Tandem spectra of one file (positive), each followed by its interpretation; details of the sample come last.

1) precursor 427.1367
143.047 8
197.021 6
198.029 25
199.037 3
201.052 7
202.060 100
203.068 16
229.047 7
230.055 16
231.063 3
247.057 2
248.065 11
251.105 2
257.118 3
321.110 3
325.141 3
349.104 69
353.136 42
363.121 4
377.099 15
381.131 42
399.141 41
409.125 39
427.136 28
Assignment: Reads as calcium adduct ion (CaC15H28N2O8Na+). Estimated probability 0.54. Retention 241 s.

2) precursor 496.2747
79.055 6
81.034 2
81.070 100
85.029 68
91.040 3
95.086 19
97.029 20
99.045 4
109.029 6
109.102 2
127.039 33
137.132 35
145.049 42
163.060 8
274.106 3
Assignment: [M+NH4]+ of C22H38O11; a weak lead is Jasminoside N, CC(C)=CCCC(C)=CCOC1OC(COC2OC(CO)C(O)C(O)C2O)C(O)C(O)C1O or something close to it. Estimated probability 0.51. Retention 229 s.
Peaks:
- 79.055 C6H7+
- 81.070 C6H9+
- 85.029 C4H5O2+
- 95.086 C7H11+
- 97.029 C5H5O2+
- 109.029 C6H5O2+
- 127.039 C6H7O3+
- 137.132 C10H17+
- 145.049 C6H9O4+
- 163.060 C6H11O5+
Candidates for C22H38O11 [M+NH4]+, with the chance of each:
- Jasminoside N, CC(C)=CCCC(C)=CCOC1OC(COC2OC(CO)C(O)C(O)C2O)C(O)C(O)C1O: 12%
- C=CC(C)(CCC=C(C)C)OC1OC(CO)C(OC2OC(CO)C(O)C(O)C2O)C(O)C1O: 9%
- CC(C)=CCCC(C)=CCOC1OC(CO)C(OC2OC(CO)C(O)C(O)C2O)C(O)C1O: 6%
- C=CC(C)(CCC=C(C)C)OC1OC(COC2OC(CO)C(O)C(O)C2O)C(O)C(O)C1O (in silico): 3%
- none of these: 70%

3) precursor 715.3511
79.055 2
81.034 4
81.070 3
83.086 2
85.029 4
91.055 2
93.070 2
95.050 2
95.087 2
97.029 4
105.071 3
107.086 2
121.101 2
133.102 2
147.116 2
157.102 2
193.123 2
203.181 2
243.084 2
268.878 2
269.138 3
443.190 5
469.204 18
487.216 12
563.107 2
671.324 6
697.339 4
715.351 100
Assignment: Best ion formula, uncertain: C33H56NaO15+. Estimated probability 0.59. Retention 235 s.
Peaks:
- 79.055 C6H7+
- 81.034 C5H5O+
- 81.070 C6H9+
- 83.086 C6H11+
- 85.029 C4H5O2+
- 91.055 C7H7+
- 93.070 C7H9+
- 95.050 C6H7O+
- 97.029 C5H5O2+
- 105.071 C8H9+
- 107.086 C8H11+
- 121.101 C9H13+
- 133.102 C10H13+
- 147.116 C11H15+
- 157.102 C12H13+
- 193.123 C12H17O2+
- 243.084 C9H16NaO6+
- 269.138 C14H21O5+
- 469.204 C21H34NaO10+
- 487.216 C21H36NaO11+
- 671.324 C31H52NaO14+ loss of C2H4O
- 697.339 C33H54NaO14+ loss of H2O
- 715.351 C33H56NaO15+ (precursor)

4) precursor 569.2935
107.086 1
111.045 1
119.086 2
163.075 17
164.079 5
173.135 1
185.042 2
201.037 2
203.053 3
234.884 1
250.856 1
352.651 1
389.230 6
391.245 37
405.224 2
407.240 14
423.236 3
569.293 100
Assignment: Ion C27H46NaO11+, likely [M+Na]+ of C27H46O11; structure open. Estimated probability 0.88. Retention 239 s.
Peaks:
- 119.086 C9H11+
- 163.075 C10H11O2+
- 185.042 C6H10NaO5+
- 201.037 C6H10NaO6+
- 203.053 C6H12NaO6+
- 389.230 C21H34NaO5+
- 391.245 C21H36NaO5+
- 405.224 C21H34NaO6+
- 407.240 C21H36NaO6+
- 423.236 C21H36NaO7+
- 569.293 C27H46NaO11+ (precursor)

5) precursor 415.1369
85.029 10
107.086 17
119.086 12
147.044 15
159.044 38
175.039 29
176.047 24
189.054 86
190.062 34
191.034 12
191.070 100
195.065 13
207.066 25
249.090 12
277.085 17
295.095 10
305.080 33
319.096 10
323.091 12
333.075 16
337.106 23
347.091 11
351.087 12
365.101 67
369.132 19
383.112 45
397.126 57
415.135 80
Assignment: Neutral losses: H2O to 397.126, CH4O to 383.112, CH2O2 to 369.132. Small ions: 119.086 C9H11+, 107.086 C8H11+, 85.029 C4H5O2+. Retention 233 s.

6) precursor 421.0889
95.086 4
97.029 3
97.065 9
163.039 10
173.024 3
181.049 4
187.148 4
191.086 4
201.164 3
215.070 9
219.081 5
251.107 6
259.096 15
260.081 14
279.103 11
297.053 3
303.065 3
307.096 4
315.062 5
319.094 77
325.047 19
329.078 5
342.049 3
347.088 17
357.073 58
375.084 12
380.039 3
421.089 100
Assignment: Best ion formula, uncertain: C21H18NaO8+. Estimated probability 0.54. Retention 227 s.
Peaks:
- 95.086 C7H11+
- 97.065 C6H9O+
- 163.039 C9H7O3+
- 181.049 C9H9O4+
- 191.086 C15H11+
- 215.070 C13H11O3+
- 219.081 C16H11O+
- 251.107 C17H15O2+
- 259.096 C15H15O4+
- 260.081 C16H13NaO2+•
- 279.103 C18H15O3+
- 297.053 C18H10NaO3+
- 303.065 C19H11O4+
- 307.096 C19H15O4+
- 315.062 C18H12NaO4+
- 319.094 C18H16NaO4+
- 329.078 C19H14NaO4+ loss of C2H4O4
- 357.073 C20H14NaO5+ loss of CH2O2 + H2O
- 375.084 C20H16NaO6+ loss of CH2O2
- 421.089 C21H18NaO8+ (precursor)

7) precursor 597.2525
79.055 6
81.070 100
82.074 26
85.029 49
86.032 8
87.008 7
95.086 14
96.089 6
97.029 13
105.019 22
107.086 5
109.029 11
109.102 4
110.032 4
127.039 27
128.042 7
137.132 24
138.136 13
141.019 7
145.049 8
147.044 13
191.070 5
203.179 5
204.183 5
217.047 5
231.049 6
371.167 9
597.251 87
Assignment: Small ions: 145.049 C6H9O4+, 141.019 C6H5O4+, 137.132 C10H17+, 127.039 C6H7O3+, 109.029 C6H5O2+, 105.019 C3H5O4+, 97.029 C5H5O2+, 95.086 C7H11+, 85.029 C4H5O2+. Retention 232 s.

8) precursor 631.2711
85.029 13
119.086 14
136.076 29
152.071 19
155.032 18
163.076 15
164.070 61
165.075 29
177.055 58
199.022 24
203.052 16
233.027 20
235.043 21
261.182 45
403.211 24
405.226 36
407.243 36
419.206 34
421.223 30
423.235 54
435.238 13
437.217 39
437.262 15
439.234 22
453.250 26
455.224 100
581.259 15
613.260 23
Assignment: Small ions: 152.071 C8H10NO2+. Retention 229 s.

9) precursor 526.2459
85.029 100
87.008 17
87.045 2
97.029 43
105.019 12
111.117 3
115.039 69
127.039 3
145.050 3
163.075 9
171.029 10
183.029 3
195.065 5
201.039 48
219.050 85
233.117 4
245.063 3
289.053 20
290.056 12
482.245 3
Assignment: Formula candidates: C26H40NO8S+, score 0.76. Under C26H40NO8S+: main product ions: 289.053 C15H13O4S+, 219.050 C8H11O7+, 201.039 C8H9O6+, 195.065 C10H11O4+, 171.029 C7H7O5+, 163.075 C10H11O2+, 115.039 C5H7O3+, 105.019 C3H5O4+, 97.029 C5H5O2+, 87.008 C3H3O3+, 85.029 C4H5O2+. Retention 229 s.

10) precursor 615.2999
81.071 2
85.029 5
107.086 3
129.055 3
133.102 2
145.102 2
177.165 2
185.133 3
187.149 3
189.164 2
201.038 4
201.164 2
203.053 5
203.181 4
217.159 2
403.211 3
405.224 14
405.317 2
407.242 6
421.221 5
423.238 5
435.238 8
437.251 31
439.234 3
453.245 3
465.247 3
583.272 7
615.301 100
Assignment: Neutral losses: C6H12O6 to 435.238. Small ions: 145.102 C11H13+, 133.102 C10H13+, 129.055 C6H9O3+, 107.086 C8H11+. Retention 235 s.

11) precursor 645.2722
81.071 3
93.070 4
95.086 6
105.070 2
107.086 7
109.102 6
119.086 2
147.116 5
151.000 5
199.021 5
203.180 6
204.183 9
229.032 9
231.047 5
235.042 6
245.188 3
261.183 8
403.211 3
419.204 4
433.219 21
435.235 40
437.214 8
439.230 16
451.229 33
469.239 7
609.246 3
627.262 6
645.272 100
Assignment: Best ion formula, uncertain: C28H46NaO15+. A better scan would help confirm this. Estimated probability 0.76. Retention 228 s.
Peaks:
- 81.071 C6H9+
- 93.070 C7H9+
- 95.086 C7H11+
- 105.070 C8H9+
- 107.086 C8H11+
- 109.102 C8H13+
- 119.086 C9H11+
- 147.116 C11H15+
- 151.000 C5H4NaO4+
- 199.021 C6H8NaO6+
- 203.180 C15H23+
- 229.032 C7H10NaO7+
- 231.047 C7H12NaO7+
- 235.042 C6H12NaO8+
- 245.188 C15H26NaO+
- 261.183 C15H26NaO2+
- 419.204 C21H32NaO7+
- 433.219 C22H34NaO7+
- 435.235 C22H36NaO7+
- 437.214 C21H34NaO8+
- 439.230 C21H36NaO8+
- 451.229 C22H36NaO8+
- 627.262 C28H44NaO14+ loss of H2O
- 645.272 C28H46NaO15+ (precursor)

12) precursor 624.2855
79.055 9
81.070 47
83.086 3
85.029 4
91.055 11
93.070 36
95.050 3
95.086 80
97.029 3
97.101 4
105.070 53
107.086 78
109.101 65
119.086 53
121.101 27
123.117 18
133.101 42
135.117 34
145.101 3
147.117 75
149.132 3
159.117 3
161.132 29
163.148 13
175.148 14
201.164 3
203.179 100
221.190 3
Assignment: Ion C27H46NO15+, likely [M+NH4]+ of C27H42O15; structure open. Estimated probability 0.78. Retention 237 s.
Peaks:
- 79.055 C6H7+
- 81.070 C6H9+
- 91.055 C7H7+
- 93.070 C7H9+
- 95.086 C7H11+
- 105.070 C8H9+
- 107.086 C8H11+
- 109.101 C8H13+
- 119.086 C9H11+
- 121.101 C9H13+
- 123.117 C9H15+
- 133.101 C10H13+
- 135.117 C10H15+
- 147.117 C11H15+
- 161.132 C12H17+
- 163.148 C12H19+
- 175.148 C13H19+
- 203.179 C15H23+

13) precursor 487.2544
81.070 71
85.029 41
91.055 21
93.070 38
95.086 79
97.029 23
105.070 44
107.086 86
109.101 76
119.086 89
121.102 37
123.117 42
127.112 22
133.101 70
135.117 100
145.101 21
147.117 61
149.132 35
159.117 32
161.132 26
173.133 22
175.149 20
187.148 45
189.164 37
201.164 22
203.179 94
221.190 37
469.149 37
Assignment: Best ion formula, uncertain: C24H39O10+. A better scan would help confirm this. Estimated probability 0.88. Retention 236 s.
Peaks:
- 81.070 C6H9+
- 85.029 C4H5O2+
- 91.055 C7H7+
- 93.070 C7H9+
- 95.086 C7H11+
- 97.029 C5H5O2+
- 105.070 C8H9+
- 107.086 C8H11+
- 109.101 C8H13+
- 119.086 C9H11+
- 121.102 C9H13+
- 123.117 C9H15+
- 127.112 C8H15O+
- 133.101 C10H13+
- 135.117 C10H15+
- 145.101 C11H13+
- 147.117 C11H15+
- 149.132 C11H17+
- 159.117 C12H15+
- 161.132 C12H17+
- 173.133 C13H17+
- 175.149 C13H19+
- 187.148 C14H19+
- 189.164 C14H21+
- 201.164 C15H21+
- 203.179 C15H23+
- 221.190 C15H25O+

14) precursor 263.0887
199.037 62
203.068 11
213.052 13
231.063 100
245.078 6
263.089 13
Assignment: Best ion formula, uncertain: C12H16NaO5+. Possibly formed in the source. Estimated probability 0.88. Retention 228 s.
Peaks:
- 203.068 C10H12NaO3+ loss of C2H4O2
- 231.063 C11H12NaO4+ loss of CH4O
- 245.078 C12H14NaO4+ loss of H2O
- 263.089 C12H16NaO5+ (precursor)

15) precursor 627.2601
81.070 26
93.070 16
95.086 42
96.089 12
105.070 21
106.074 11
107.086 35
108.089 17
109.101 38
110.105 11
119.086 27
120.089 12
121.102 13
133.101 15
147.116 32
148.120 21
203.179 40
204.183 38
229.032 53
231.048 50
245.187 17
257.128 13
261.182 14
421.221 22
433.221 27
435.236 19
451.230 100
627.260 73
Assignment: Neutral losses: C6H8O6 to 451.230. Small ions: 147.116 C11H15+, 133.101 C10H13+, 121.102 C9H13+, 119.086 C9H11+, 109.101 C8H13+, 107.086 C8H11+, 105.070 C8H9+, 95.086 C7H11+, 93.070 C7H9+, 81.070 C6H9+. Retention 236 s.

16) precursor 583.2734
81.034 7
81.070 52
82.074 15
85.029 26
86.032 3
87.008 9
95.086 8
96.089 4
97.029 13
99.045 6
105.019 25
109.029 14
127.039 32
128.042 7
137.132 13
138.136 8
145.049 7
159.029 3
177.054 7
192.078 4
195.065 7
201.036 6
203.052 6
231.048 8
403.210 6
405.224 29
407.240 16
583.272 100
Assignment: Best ion formula, uncertain: C27H44NaO12+. Estimated probability 0.50. Retention 231 s.
Peaks:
- 81.034 C5H5O+
- 81.070 C6H9+
- 85.029 C4H5O2+
- 87.008 C3H3O3+
- 95.086 C7H11+
- 97.029 C5H5O2+
- 99.045 C5H7O2+
- 105.019 C3H5O4+
- 109.029 C6H5O2+
- 127.039 C6H7O3+
- 137.132 C10H17+
- 145.049 C6H9O4+
- 159.029 C6H7O5+
- 177.054 C10H9O3+
- 195.065 C10H11O4+
- 201.036 C6H10NaO6+
- 203.052 C6H12NaO6+
- 231.048 C7H12NaO7+
- 403.210 C21H32NaO6+
- 405.224 C21H34NaO6+
- 407.240 C21H36NaO6+
- 583.272 C27H44NaO12+ (precursor)

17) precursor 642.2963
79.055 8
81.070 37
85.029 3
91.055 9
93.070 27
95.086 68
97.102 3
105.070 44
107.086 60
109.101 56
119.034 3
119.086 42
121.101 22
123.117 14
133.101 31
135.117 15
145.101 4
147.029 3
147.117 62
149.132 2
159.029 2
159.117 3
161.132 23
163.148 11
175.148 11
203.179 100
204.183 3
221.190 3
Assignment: Ion C27H48NO16+, likely [M+NH4]+ of C27H44O16; structure open. Estimated probability 0.74. Retention 232 s.
Peaks:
- 79.055 C6H7+
- 81.070 C6H9+
- 91.055 C7H7+
- 93.070 C7H9+
- 95.086 C7H11+
- 105.070 C8H9+
- 107.086 C8H11+
- 109.101 C8H13+
- 119.086 C9H11+
- 121.101 C9H13+
- 123.117 C9H15+
- 133.101 C10H13+
- 135.117 C10H15+
- 147.117 C11H15+
- 161.132 C12H17+
- 163.148 C12H19+
- 175.148 C13H19+
- 203.179 C15H23+

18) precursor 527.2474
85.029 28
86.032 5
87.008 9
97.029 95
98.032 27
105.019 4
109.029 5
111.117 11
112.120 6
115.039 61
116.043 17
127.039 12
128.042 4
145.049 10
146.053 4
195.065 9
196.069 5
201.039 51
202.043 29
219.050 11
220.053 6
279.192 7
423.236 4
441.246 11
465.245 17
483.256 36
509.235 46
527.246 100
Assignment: Best ion formula, uncertain: C24H40NaO11+. A better scan would help confirm this. Estimated probability 0.75. Retention 234 s.
Peaks:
- 85.029 C4H5O2+
- 87.008 C3H3O3+
- 97.029 C5H5O2+
- 105.019 C3H5O4+
- 109.029 C6H5O2+
- 111.117 C8H15+
- 115.039 C5H7O3+
- 127.039 C6H7O3+
- 145.049 C6H9O4+
- 195.065 C10H11O4+
- 201.039 C8H9O6+
- 219.050 C8H11O7+
- 279.192 C15H28NaO3+
- 423.236 C21H36NaO7+
- 441.246 C21H38NaO8+ loss of C3H2O3
- 465.245 C23H38NaO8+ loss of CH2O3
- 483.256 C23H40NaO9+ loss of CO2
- 509.235 C24H38NaO10+ loss of H2O
- 527.246 C24H40NaO11+ (precursor)

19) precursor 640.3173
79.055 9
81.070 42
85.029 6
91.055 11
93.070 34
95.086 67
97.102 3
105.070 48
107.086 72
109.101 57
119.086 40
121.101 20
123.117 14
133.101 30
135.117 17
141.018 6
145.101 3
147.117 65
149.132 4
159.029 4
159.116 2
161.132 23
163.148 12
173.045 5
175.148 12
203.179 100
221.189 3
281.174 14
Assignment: Ion C28H50NO15+, likely [M+NH4]+ of C28H46O15; structure open. This ion alone may not settle the call. Estimated probability 0.72. Retention 228 s.
Peaks:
- 79.055 C6H7+
- 81.070 C6H9+
- 85.029 C4H5O2+
- 91.055 C7H7+
- 93.070 C7H9+
- 95.086 C7H11+
- 105.070 C8H9+
- 107.086 C8H11+
- 109.101 C8H13+
- 119.086 C9H11+
- 121.101 C9H13+
- 123.117 C9H15+
- 133.101 C10H13+
- 135.117 C10H15+
- 141.018 C6H5O4+
- 147.117 C11H15+
- 161.132 C12H17+
- 163.148 C12H19+
- 173.045 C7H9O5+
- 175.148 C13H19+
- 203.179 C15H23+
- 281.174 C16H25O4+

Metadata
Sample origin: Stachytarpheta cayennensis
Instrument: Q Exactive
Run details: extract: methanol-water (4:1); method: C18 reverse phase, positive mode, Q Exactive; material: plant; latitude and longitude as deposited: 21.64 N, 158.06 W
Study: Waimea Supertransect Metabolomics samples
